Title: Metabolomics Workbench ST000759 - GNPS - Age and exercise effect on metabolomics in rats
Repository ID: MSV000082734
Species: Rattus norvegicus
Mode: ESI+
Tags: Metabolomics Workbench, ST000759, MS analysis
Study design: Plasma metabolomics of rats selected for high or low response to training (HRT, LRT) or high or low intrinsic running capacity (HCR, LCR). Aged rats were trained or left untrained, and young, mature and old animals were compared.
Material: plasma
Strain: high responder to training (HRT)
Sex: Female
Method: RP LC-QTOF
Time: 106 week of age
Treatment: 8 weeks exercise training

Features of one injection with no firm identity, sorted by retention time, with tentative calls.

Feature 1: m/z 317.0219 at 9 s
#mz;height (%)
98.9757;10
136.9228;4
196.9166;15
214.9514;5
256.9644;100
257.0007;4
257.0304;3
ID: Likely inorganic or metal-containing ion. (p = 0.80)

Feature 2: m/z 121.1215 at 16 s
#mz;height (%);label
53.0027;4;
61.0644;100;C3H9O+ (C3H8O lost)
79.0733;6;
103.1076;12;
ID: Ion formula probably C6H17O2+. (p = 0.58)

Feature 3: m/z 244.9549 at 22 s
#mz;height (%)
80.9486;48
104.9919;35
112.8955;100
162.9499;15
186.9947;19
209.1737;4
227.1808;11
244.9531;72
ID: Likely inorganic or metal-containing ion. (p = 0.80)

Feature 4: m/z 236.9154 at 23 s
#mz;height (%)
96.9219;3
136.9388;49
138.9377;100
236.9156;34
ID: Likely inorganic or metal-containing ion. This scan alone may not settle the call. (p = 0.77)

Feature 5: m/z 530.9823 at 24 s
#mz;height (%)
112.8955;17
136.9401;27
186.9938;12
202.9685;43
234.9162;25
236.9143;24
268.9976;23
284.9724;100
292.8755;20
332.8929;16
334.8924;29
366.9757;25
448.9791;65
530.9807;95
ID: Likely inorganic or metal-containing ion. (p = 0.80)

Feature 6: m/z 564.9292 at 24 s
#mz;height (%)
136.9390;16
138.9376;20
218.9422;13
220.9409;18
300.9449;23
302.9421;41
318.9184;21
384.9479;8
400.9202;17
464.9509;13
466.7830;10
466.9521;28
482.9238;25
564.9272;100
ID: Likely inorganic or metal-containing ion. (p = 0.80)

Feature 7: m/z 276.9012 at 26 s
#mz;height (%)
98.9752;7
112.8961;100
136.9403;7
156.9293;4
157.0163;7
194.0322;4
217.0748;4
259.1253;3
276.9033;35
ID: Probably not a sample metabolite as such: salt cluster ion, C4H6O4ClNa2K2+. (p = 0.95)

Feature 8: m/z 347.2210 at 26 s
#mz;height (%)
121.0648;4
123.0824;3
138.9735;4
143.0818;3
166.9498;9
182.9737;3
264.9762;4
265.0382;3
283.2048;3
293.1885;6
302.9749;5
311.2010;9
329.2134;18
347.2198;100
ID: C21H31O4+; most likely C21H30O4 as [M+H]+. No structure assigned.

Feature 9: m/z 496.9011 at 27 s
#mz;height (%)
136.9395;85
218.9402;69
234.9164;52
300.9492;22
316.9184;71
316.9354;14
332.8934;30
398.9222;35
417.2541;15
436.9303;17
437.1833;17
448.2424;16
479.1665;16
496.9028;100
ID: Likely inorganic or metal-containing ion. (p = 0.80)

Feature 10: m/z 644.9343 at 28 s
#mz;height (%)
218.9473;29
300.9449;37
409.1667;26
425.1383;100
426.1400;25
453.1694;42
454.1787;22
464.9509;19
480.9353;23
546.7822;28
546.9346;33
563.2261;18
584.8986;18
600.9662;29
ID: Likely inorganic or metal-containing ion. This scan alone may not settle the call. (p = 0.78)

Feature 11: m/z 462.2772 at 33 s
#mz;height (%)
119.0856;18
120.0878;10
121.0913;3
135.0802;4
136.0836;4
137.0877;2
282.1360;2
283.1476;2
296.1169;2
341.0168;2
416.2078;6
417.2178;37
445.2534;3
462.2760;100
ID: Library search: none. Formula: undetermined. Mass differences fit C2H7N to 417.2178. Fragments with one fitting formula: 119.0856 C9H11+.

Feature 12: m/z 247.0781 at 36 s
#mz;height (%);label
65.0388;5;C5H5+
77.0374;3;C6H5+
91.0553;46;C7H7+
98.9793;7;
119.0879;4;
133.0642;10;C9H9O+
135.0797;4;C9H11O+
139.0200;3;C7H7OS+
155.0152;26;C7H7O2S+ (C7H8 lost)
187.0262;5;
188.0950;3;
229.0091;4;
229.1245;3;
247.0783;100;C14H15O2S+ precursor
ID: Ion formula probably C14H15O2S+. Class: Benzene and substituted derivatives. (p = 0.77).
Structure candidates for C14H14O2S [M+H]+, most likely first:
1-methyl-4-(4-methylphenyl)sulfonylbenzene, Cc1ccc(S(=O)(=O)c2ccc(C)cc2)cc1, p=0.38
other, p=0.62

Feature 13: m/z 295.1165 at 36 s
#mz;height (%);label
69.0758;5;
84.0808;5;
85.0339;7;
97.0284;8;C5H5O2+
105.0708;5;C8H9+
133.0645;100;C9H9O+
149.0223;35;C8H5O3+
151.0858;6;
235.1684;7;
249.2215;13;
277.1120;9;
277.1411;7;
277.2145;46;
295.1198;96;C15H19O6+ precursor
ID: C15H19O6+; most likely C15H18O6 as [M+H]+. No structure assigned. This scan alone may not settle the call. (p = 0.71)

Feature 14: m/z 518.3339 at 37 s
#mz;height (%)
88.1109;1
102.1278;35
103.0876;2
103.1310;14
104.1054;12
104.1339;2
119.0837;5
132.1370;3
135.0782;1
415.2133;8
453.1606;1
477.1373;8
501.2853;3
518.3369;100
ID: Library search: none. Formula: undetermined. Fragments with one fitting formula: 132.1370 C7H18NO+, 102.1278 C6H16N+.

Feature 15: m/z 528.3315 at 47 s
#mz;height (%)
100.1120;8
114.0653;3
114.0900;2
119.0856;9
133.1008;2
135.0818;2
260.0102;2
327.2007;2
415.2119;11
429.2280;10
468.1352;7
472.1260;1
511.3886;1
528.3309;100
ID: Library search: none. Formula: undetermined. Fragments with one fitting formula: 133.1008 C10H13+, 119.0856 C9H11+, 114.0653 C4H8N3O+, 100.1120 C6H14N+.

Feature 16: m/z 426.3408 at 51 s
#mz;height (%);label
59.0625;3;
88.1130;3;
89.0609;11;
100.1124;3;
133.0865;14;C6H13O3+
171.1714;3;
177.1103;4;
213.1591;4;
215.1999;3;C13H27O2+
283.1770;21;C12H27O7+
373.2748;6;
409.1610;5;
409.3169;61;C21H45O7+ (NH3 lost)
426.3436;100;C21H48NO7+ precursor
ID: C21H48NO7+; most likely C21H44O7 as [M+NH4]+. No structure assigned. (p = 0.89).
Structure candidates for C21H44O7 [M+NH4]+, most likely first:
CCCCCCCCCOCCOCCOCCOCCOCCOCCO, p=0.45
other, p=0.55

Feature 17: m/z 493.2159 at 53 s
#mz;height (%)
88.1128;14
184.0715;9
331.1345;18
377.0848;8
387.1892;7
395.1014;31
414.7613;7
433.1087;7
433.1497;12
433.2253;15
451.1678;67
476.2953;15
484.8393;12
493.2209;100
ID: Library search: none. Formula: undetermined. Mass differences fit C3H6 to 451.1678. Fragments with one fitting formula: 88.1128 C5H14N+.

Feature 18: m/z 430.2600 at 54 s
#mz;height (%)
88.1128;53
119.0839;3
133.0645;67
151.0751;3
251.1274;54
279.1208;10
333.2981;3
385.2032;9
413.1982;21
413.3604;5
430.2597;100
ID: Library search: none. Ranked ion formulas (unconfirmed): C25H36NO5+ (score 0.64, explains 65%). Under C25H36NO5+: peaks explained: 385.2032 C23H29O5+, 279.1208 C15H19O5+, 251.1274 C14H19O4+, 133.0645 C9H9O+, 88.1128 C5H14N+. Mass differences fit C2H7N to 385.2032.

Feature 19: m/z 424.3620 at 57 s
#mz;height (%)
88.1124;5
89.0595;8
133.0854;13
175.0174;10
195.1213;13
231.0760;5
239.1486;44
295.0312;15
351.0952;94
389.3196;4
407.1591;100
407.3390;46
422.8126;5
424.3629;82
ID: Ion formula probably C22H50NO6+.

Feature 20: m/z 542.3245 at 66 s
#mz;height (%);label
86.0982;1;
104.1075;4;C5H14NO+
124.9990;1;C2H6O4P+
146.9813;2;
184.0728;17;C5H15NO4P+
337.2734;2;C21H37O3+
359.2542;1;
483.2469;12;C25H40O7P+ (C3H9N lost)
524.3133;7;C28H47NO6P+ (H2O lost)
525.1795;1;
540.5921;1;
542.3229;100;C28H49NO7P+ precursor
ID: Ion formula probably C28H49NO7P+. (p = 0.57)

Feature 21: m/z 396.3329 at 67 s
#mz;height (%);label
89.0600;10;C4H9O2+
133.0856;16;C6H13O3+
177.1120;5;C8H17O4+
239.1490;52;C10H23O6+
379.3072;100;C20H43O6+ (NH3 lost)
396.3337;76;C20H46NO6+ precursor
ID: Tentatively 2-[2-[2-[2-(2-decoxyethoxy)ethoxy]ethoxy]ethoxy]ethanol, CCCCCCCCCCOCCOCCOCCOCCOCCO or a related isomer (C20H42O6, [M+NH4]+). (p = 0.51).
Structure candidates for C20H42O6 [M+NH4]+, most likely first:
2-[2-[2-[2-(2-decoxyethoxy)ethoxy]ethoxy]ethoxy]ethanol, CCCCCCCCCCOCCOCCOCCOCCOCCO, p=0.35
CC(C)CCCCCCCOCCOCCOCCOCCOCCO, p=0.11
CCCCCCC(C)CCOCCOCCOCCOCCOCCO, p=0.05
CCCCC(C)CCCCOCCOCCOCCOCCOCCO, p=0.05
CCCCCCCC(C)COCCOCCOCCOCCOCCO, p=0.05
other, p=0.39

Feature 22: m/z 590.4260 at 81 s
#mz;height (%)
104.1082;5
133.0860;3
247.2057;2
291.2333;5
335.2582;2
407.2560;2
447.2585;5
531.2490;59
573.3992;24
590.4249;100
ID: Ion formula C31H60NO9+; adduct and structure open. This scan alone may not settle the call.

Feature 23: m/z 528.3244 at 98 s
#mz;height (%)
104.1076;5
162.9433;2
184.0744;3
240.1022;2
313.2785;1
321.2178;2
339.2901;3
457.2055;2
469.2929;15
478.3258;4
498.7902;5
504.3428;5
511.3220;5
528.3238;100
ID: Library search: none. Formula: undetermined. Fragments with one fitting formula: 104.1076 C5H14NO+. Often a marker: 104.1076 (choline); isomers are possible.

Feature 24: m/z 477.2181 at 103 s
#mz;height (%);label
117.0102;5;
147.0199;4;C5H8O3P+
165.0302;11;C5H10O4P+
183.0408;22;
229.0014;50;C5H11O6P2+
379.1076;12;C15H25O7P2+ (C7H14 lost)
435.1711;100;C19H33O7P2+ (C3H6 lost)
477.2197;67;C22H39O7P2+ precursor
ID: Ion formula probably C22H39O7P2+. Class: Benzene and substituted derivatives. (p = 0.74)

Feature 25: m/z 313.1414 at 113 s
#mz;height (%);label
65.0382;4;
91.0547;74;C7H7+
149.0235;100;C8H5O3+
205.0856;34;C12H13O3+
212.1377;4;
219.1159;3;
220.1248;25;C17H16+•
233.1328;6;C18H17+ (CH4O4 lost)
235.1458;23;
239.0675;7;
281.1154;4;
296.1951;5;
313.1452;45;C19H21O4+ precursor
ID: [M+H]+ of C19H20O4; probably Benzyl butyl phthalate, CCCCOC(=O)c1ccccc1C(=O)OCc1ccccc1 or a near isomer. (p = 0.79).
Structure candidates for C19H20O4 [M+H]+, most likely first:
Benzyl butyl phthalate, CCCCOC(=O)c1ccccc1C(=O)OCc1ccccc1, p=0.44
other, p=0.56

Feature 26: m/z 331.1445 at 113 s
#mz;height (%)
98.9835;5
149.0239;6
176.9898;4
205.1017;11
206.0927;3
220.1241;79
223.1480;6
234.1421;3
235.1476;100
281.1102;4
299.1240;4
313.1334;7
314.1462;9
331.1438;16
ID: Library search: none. Ranked ion formulas (unconfirmed): C18H20FN2O3+ (score 0.50, explains 76%); C13H23N4O4S+ (score 0.09, explains 69%).

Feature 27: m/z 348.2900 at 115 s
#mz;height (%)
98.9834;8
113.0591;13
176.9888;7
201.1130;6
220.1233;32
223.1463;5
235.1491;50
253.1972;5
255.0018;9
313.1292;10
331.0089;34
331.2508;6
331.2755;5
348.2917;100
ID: Ion formula probably C22H38NO2+. This scan alone may not settle the call.

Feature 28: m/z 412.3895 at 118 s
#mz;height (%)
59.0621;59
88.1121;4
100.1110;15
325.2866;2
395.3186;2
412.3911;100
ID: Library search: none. Formula: undetermined. Fragments with one fitting formula: 100.1110 C6H14N+, 88.1121 C5H14N+.

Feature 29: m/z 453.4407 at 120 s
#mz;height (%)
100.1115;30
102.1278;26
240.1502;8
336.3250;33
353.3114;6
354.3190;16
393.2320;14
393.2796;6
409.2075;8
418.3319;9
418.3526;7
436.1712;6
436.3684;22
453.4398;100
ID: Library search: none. Formula: undetermined. Fragments with one fitting formula: 102.1278 C6H16N+, 100.1115 C6H14N+.
